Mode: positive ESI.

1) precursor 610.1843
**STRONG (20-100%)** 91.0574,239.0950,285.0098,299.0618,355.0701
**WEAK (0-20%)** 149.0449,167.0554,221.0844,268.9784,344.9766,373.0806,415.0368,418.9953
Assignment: Likely siloxane background ion. Confidence 0.95. Observed at 12.2 min.

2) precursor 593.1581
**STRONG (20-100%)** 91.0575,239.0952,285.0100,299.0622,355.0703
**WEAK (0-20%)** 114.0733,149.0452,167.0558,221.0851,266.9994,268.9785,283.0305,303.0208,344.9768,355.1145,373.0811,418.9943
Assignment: Likely siloxane background ion. Confidence 0.95. Observed at 12.2 min.

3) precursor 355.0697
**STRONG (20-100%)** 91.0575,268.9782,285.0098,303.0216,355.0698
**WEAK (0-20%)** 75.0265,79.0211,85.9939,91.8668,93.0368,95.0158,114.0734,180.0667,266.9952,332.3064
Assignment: Likely siloxane background ion. Confidence 0.95. Observed at 12.2 min.

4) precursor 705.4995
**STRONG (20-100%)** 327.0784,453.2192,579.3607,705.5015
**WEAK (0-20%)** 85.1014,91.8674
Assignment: Best ion formula, uncertain: C45H70O4P+. Confidence 0.67. Observed at 12.2 min.
Chance of each structure for C45H69O4P [M+H]+: tris(2-nonylphenyl) phosphate, CCCCCCCCCc1ccccc1OP(=O)(Oc1ccccc1CCCCCCCCC)Oc1ccccc1CCCCCCCCC (9%); tris[2-(7-methyloctyl)phenyl] phosphate, CC(C)CCCCCCc1ccccc1OP(=O)(Oc1ccccc1CCCCCCC(C)C)Oc1ccccc1CCCCCCC(C)C (7%); tris(4-nonylphenyl) phosphate, CCCCCCCCCc1ccc(OP(=O)(Oc2ccc(CCCCCCCCC)cc2)Oc2ccc(CCCCCCCCC)cc2)cc1 (7%); CCCCCCC(C)(C)c1ccc(OP(=O)(Oc2ccc(C(C)(C)CCCCCC)cc2)Oc2ccc(C(C)(C)CCCCCC)cc2)cc1 (in silico) (4%); none of these (73%)
Peak formulas, by exact mass: 85.1014 = C6H13+; 327.0784 = C18H16O4P+; 453.2192 = C27H34O4P+; 579.3607 = C36H52O4P+ loss of C9H18; 705.5015 = precursor

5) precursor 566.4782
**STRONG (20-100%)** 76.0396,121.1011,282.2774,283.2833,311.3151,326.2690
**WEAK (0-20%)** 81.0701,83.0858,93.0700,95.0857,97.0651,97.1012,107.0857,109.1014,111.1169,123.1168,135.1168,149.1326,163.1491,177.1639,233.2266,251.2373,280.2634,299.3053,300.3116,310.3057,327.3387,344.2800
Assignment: C34H64NO5+; most likely C34H63NO5 as [M+H]+. No structure assigned. Class: Carboxylic acids and derivatives. A better scan would help confirm this. Confidence 0.92. Observed at 12.3 min.
Peak formulas, by exact mass: 76.0396 = C2H6NO2+; 81.0701 = C6H9+; 83.0858 = C6H11+; 93.0700 = C7H9+; 95.0857 = C7H11+; 97.0651 = C6H9O+; 97.1012 = C7H13+; 107.0857 = C8H11+; 109.1014 = C8H13+; 111.1169 = C8H15+; 121.1011 = C9H13+; 123.1168 = C9H15+; 135.1168 = C10H15+; 149.1326 = C11H17+; 163.1491 = C12H19+; 177.1639 = C13H21+; 233.2266 = C17H29+; 251.2373 = C17H31O+; 280.2634 = C18H34NO+; 326.2690 = C19H36NO3+; 344.2800 = C19H38NO4+

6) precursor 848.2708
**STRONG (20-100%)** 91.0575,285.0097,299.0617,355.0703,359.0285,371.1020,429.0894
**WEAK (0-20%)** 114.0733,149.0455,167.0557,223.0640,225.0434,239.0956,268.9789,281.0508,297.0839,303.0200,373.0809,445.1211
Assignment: Likely siloxane background ion. Confidence 0.95. Observed at 12.3 min.

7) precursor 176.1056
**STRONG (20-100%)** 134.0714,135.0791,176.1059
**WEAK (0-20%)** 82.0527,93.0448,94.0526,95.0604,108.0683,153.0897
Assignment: By mass alone: 134.0714 C7H8N3+. Observed at 12.3 min.

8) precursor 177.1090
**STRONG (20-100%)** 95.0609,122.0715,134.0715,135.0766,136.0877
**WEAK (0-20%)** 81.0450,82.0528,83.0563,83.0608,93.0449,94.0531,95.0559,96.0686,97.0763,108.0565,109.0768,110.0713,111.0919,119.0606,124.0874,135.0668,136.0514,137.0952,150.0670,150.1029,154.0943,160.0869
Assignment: No confident match or formula. Observed at 12.4 min.

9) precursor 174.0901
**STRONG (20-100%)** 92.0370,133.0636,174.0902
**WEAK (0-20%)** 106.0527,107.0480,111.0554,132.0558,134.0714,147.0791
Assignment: By mass alone: 134.0714 C7H8N3+, 132.0558 C7H6N3+. Observed at 12.4 min.

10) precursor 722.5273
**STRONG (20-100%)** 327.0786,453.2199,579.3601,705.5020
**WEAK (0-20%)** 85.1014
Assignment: Best ion formula, uncertain: C45H73NO4P+. Confidence 0.51. Observed at 12.5 min.
Chance of each structure for C45H69O4P [M+NH4]+: tris(4-nonylphenyl) phosphate, CCCCCCCCCc1ccc(OP(=O)(Oc2ccc(CCCCCCCCC)cc2)Oc2ccc(CCCCCCCCC)cc2)cc1 (20%); tris(2-nonylphenyl) phosphate, CCCCCCCCCc1ccccc1OP(=O)(Oc1ccccc1CCCCCCCCC)Oc1ccccc1CCCCCCCCC (5%); (3-nonylphenyl) bis(4-nonylphenyl) phosphate, CCCCCCCCCc1ccc(OP(=O)(Oc2ccc(CCCCCCCCC)cc2)Oc2cccc(CCCCCCCCC)c2)cc1 (3%); CC(C)CCCCCCc1ccc(OP(=O)(Oc2ccc(CCCCCCC(C)C)cc2)Oc2ccc(CCCCCCC(C)C)cc2)cc1 (in silico) (3%); none of these (69%)
Peak formulas, by exact mass: 85.1014 = C6H13+; 327.0786 = C18H16O4P+; 453.2199 = C27H34O4P+; 579.3601 = C36H52O4P+ loss of C9H21N; 705.5020 = C45H70O4P+ loss of NH3

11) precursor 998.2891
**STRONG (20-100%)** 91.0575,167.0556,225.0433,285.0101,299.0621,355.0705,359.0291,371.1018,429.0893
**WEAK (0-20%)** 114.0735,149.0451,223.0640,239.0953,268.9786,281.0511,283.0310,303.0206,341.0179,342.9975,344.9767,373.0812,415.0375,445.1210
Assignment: Likely siloxane background ion. Confidence 0.95. Observed at 12.5 min.

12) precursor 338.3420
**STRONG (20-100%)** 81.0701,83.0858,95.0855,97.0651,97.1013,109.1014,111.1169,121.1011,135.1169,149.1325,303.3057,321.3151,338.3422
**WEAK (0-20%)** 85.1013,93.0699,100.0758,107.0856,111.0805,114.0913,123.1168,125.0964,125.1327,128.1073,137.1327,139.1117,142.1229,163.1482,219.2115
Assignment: C22H44NO+; most likely C22H43NO as [M+H]+. No structure assigned. Class: Fatty Acyls. Confidence 0.98. Observed at 12.6 min.
Peak formulas, by exact mass: 81.0701 = C6H9+; 83.0858 = C6H11+; 85.1013 = C6H13+; 93.0699 = C7H9+; 95.0855 = C7H11+; 97.0651 = C6H9O+; 97.1013 = C7H13+; 100.0758 = C5H10NO+; 107.0856 = C8H11+; 109.1014 = C8H13+; 111.0805 = C7H11O+; 111.1169 = C8H15+; 114.0913 = C6H12NO+; 121.1011 = C9H13+; 123.1168 = C9H15+; 125.0964 = C8H13O+; 125.1327 = C9H17+; 128.1073 = C7H14NO+; 135.1169 = C10H15+; 137.1327 = C10H17+; 139.1117 = C9H15O+ loss of C13H29N; 142.1229 = C8H16NO+ loss of C14H28; 149.1325 = C11H17+ loss of C11H27NO; 163.1482 = C12H19+ loss of C10H25NO; 303.3057 = C22H39+ loss of H2O + NH3; 321.3151 = C22H41O+ loss of NH3; 338.3422 = precursor

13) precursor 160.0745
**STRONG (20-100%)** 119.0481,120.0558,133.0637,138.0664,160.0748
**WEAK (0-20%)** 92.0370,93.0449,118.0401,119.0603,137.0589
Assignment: Mass differences fit HCN to 133.0637. By mass alone: 120.0558 C6H6N3+, 118.0401 C6H4N3+, 93.0449 C5H5N2+. Observed at 12.6 min.

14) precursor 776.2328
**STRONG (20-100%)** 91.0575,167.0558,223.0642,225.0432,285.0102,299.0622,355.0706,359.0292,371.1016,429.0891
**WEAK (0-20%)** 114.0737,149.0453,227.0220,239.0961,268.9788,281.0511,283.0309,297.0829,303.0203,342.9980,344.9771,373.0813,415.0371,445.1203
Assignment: Likely siloxane background ion. Confidence 0.95. Observed at 12.6 min.

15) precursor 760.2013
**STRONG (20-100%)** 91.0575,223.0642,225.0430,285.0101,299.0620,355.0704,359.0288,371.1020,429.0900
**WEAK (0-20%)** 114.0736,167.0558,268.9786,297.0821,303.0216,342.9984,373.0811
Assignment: Likely siloxane background ion. Confidence 0.95. Observed at 12.7 min.

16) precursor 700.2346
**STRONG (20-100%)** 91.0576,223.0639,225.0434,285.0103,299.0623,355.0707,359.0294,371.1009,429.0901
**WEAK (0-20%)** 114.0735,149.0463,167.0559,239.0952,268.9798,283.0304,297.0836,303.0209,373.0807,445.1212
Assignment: Likely siloxane background ion. Confidence 0.95. Observed at 12.8 min.

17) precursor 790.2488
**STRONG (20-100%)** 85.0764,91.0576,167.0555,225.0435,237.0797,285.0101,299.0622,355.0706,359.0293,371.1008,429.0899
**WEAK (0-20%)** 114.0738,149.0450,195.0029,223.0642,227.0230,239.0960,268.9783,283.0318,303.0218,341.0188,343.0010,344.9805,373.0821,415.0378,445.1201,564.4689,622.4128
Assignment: Likely siloxane background ion. Confidence 0.95. Observed at 12.9 min.

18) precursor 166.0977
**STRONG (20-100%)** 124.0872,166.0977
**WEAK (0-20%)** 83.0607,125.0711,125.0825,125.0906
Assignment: C8H12N3O+; most likely C8H11N3O as [M+H]+. No structure assigned. Confidence 0.88. Observed at 12.9 min.
Chance of each structure for C8H11N3O [M+H]+: N-(2,5-dimethylpyrimidin-4-yl)acetamide, CC(=O)Nc1nc(C)ncc1C (in silico) (9%); CC(=O)Nc1cnc(C)nc1C (in silico) (4%); CC(=O)Nc1nc(C)cnc1C (in silico) (4%); none of these (83%)
Peak formulas, by exact mass: 83.0607 = C4H7N2+ loss of C4H5NO; 124.0872 = C6H10N3+ loss of C2H2O; 125.0711 = C6H9N2O+ loss of C2H3N; 166.0977 = precursor

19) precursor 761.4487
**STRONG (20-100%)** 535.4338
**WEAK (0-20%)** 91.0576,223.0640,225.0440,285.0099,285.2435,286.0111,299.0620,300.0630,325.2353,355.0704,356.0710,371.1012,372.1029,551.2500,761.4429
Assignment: A weak lead: SQDG 28:0, C37H70O12S, [M+Na]+. A better scan would help confirm this. Confidence 0.66. Observed at 12.9 min.
Peak formulas, by exact mass: 91.0576 = C4H11S+; 223.0640 = C8H15O5S+; 285.0099 = C7H9O12+; 285.2435 = C17H33O3+; 299.0620 = C9H15O11+; 325.2353 = C17H34NaO4+; 355.0704 = C12H19O10S+; 371.1012 = C13H23O10S+; 535.4338 = C31H60NaO5+; 551.2500 = C23H44NaO11S+; 761.4429 = precursor

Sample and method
Source given for the study: environmental samples
Mass spectrometer: Q Exactive
Material: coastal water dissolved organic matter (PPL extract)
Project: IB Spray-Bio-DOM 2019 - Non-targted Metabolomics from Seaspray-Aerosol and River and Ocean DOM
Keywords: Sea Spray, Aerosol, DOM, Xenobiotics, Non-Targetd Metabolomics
